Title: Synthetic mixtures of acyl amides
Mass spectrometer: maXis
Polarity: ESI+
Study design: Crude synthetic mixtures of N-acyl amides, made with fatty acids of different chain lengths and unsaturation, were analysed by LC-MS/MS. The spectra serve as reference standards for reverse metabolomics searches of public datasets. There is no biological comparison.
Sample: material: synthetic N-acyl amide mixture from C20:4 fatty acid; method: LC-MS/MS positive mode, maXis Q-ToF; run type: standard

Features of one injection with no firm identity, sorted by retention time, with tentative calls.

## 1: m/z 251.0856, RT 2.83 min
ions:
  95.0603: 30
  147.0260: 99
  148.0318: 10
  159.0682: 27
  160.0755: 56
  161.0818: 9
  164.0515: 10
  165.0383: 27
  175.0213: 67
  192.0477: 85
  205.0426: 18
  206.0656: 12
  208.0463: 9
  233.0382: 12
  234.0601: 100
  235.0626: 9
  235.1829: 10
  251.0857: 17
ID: Precursor loses NH3 to 234.0601, C2H6O to 205.0426. By mass alone: 95.0603 C5H7N2+.

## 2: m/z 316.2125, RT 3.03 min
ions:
  84.0802: 12  # C5H10N+
  95.0864: 6  # C7H11+
  102.0907: 100  # C5H12NO+
  105.0328: 9  # C7H5O+
  115.0378: 17
  123.1174: 37  # C9H15+
  124.1212: 6
  128.1076: 12  # C7H14NO+
  149.0600: 13  # C9H9O2+
  316.2147: 9  # C16H30NO5+ (precursor)
ID: Likely formula C16H29NO5 ([M+H]+, ion C16H30NO5+). Class: Fatty Acyls.
Structure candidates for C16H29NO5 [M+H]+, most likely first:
COC(=O)CCC(=O)OCCN1C(C)(C)CC(O)CC1(C)C, p=0.21
COC(=O)CCC(=O)OC1CC(C)(C)N(CCO)C(C)(C)C1 (in silico), p=0.06
other, p=0.73

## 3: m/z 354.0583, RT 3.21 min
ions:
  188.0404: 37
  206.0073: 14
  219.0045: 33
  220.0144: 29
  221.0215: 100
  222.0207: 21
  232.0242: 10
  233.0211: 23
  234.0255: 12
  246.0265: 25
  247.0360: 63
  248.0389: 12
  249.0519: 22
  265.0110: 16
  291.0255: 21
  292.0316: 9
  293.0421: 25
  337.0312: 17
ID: Precursor loses NH3 to 337.0312.

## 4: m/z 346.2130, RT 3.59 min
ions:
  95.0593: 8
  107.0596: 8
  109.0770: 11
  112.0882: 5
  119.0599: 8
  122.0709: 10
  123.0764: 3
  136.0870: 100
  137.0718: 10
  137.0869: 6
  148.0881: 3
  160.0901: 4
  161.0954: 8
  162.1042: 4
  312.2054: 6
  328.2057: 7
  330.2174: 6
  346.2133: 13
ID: Formula candidates: C19H28N3O3+ (55% of fragment height). The first would be C19H27N3O3 as [M+H]+. Assuming C19H28N3O3+: fragment formulas: 137.0718 C7H9N2O+, 136.0870 C7H10N3+, 122.0709 C6H8N3+, 119.0599 C7H7N2+, 109.0770 C6H9N2+, 107.0596 C6H7N2+.

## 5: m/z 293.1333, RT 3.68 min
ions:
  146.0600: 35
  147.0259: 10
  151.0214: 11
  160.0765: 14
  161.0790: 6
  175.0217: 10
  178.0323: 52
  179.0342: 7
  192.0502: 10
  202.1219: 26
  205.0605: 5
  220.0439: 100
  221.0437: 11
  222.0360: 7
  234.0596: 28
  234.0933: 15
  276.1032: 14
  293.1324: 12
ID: Likely calcium adduct ion: CaC11H27NO3S+.

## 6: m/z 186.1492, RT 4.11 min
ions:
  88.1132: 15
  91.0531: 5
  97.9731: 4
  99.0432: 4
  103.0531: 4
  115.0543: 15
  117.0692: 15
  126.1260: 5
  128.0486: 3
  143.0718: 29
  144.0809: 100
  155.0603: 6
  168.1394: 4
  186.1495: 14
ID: Tentative composition C10H20NO2+. Much of the strong signal is not assigned to this ion.

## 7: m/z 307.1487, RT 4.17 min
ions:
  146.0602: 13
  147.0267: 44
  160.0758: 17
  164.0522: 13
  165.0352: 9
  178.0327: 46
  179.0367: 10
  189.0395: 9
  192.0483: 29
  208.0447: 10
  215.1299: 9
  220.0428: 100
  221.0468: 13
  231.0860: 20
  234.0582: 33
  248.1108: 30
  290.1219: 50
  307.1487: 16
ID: Formula candidates: C16H23N2O2S+ (67% of fragment height). Precursor loses NH3 to 290.1219.

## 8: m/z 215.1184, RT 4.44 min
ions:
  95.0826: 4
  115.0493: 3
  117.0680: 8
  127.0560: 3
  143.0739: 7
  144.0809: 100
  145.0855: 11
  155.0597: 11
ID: Formula candidates: C13H15N2O+ (36% of fragment height).

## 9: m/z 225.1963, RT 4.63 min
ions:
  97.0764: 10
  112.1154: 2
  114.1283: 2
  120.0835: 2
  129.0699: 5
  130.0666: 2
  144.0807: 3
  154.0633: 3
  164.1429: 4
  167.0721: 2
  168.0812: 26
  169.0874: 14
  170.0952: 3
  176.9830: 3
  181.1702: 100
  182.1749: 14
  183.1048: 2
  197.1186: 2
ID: Formula candidates: C13H25N2O+ (34% of fragment height). By mass alone: 97.0764 C5H9N2+.

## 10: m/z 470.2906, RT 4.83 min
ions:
  83.0510: 5
  95.0590: 4
  107.0841: 5
  114.1256: 11
  121.0651: 51  # C8H9O+
  122.0676: 6
  133.0651: 8  # C9H9O+
  163.0756: 4  # C10H11O2+
  188.0674: 4
  209.0777: 5
  220.1699: 29  # C14H22NO+
  221.1771: 9
  234.1854: 34  # C15H24NO+
  235.1886: 8
  250.1415: 6
  340.2266: 100  # C22H30NO2+
  341.2287: 31
ID: Tentative composition C28H40NO5+.

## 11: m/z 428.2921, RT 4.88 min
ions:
  83.0615: 6
  95.0602: 75  # C5H7N2+
  112.0867: 100  # C5H10N3+
  144.0817: 10
  145.1017: 6  # C11H13+
  157.1080: 6
  175.1505: 5
  178.0957: 25
  215.1425: 9  # C15H19O+
  250.1565: 7
  271.2137: 10
  284.1152: 6
  299.2070: 6
  392.2751: 8
  410.2812: 93  # C25H36N3O2+ (loss of H2O)
  411.2858: 26
  412.2926: 12
  428.2922: 13  # C25H38N3O3+ (precursor)
ID: Likely formula C25H37N3O3 ([M+H]+, ion C25H38N3O3+).

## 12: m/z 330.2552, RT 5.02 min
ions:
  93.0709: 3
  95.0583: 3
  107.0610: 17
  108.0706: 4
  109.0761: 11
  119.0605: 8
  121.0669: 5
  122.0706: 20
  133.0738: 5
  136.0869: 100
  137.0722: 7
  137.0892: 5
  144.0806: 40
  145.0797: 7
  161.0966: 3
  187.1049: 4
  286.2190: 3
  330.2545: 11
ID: Formula candidates: C20H32N3O+ (52% of fragment height). By mass alone: 136.0869 C7H10N3+, 119.0605 C7H7N2+, 109.0761 C6H9N2+, 107.0610 C6H7N2+.

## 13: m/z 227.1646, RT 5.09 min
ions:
  79.0531: 9
  107.0841: 7
  108.0885: 5
  109.0679: 5
  111.0447: 11  # C6H7O2+
  123.0802: 10  # C8H11O+
  125.0960: 18  # C8H13O+
  135.0812: 8
  153.0901: 22
  167.1103: 7
  209.1540: 100  # C13H21O2+ (loss of H2O)
  210.1574: 13
ID: Tentative composition C13H23O3+. This ion alone may not settle the call.

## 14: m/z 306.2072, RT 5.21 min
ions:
  87.0441: 14  # C4H7O2+
  91.0547: 6  # C7H7+
  95.0857: 6  # C7H11+
  105.0444: 5
  109.0533: 26  # C6H7NO+•
  110.0593: 6
  122.0619: 5
  143.0743: 6
  144.0806: 100
  145.0851: 6
  167.9948: 6
  195.0892: 22  # C10H13NO3+•
  220.1704: 83  # C14H22NO+ (loss of C4H6O2)
  221.1747: 22
  306.2079: 60  # C18H28NO3+ (precursor)
ID: Tentative composition C18H28NO3+.

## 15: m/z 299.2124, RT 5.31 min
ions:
  128.0609: 4
  129.0700: 25  # C10H9+
  130.0670: 7
  143.0732: 7
  144.0807: 44
  145.0832: 4
  156.0809: 100  # C11H10N+
  157.0848: 12
  158.0967: 22  # C11H12N+
  168.0810: 36  # C12H10N+
  169.0866: 10
  171.0928: 13  # C11H11N2+
  180.0807: 4
  182.0957: 5  # C13H12N+
  185.1072: 12  # C12H13N2+
  186.0923: 8  # C12H12NO+
  252.1760: 14  # C18H22N+ (loss of CH5NO)
  270.1848: 8  # C18H24NO+ (loss of CH3N)
ID: Likely formula C19H26N2O ([M+H]+, ion C19H27N2O+).
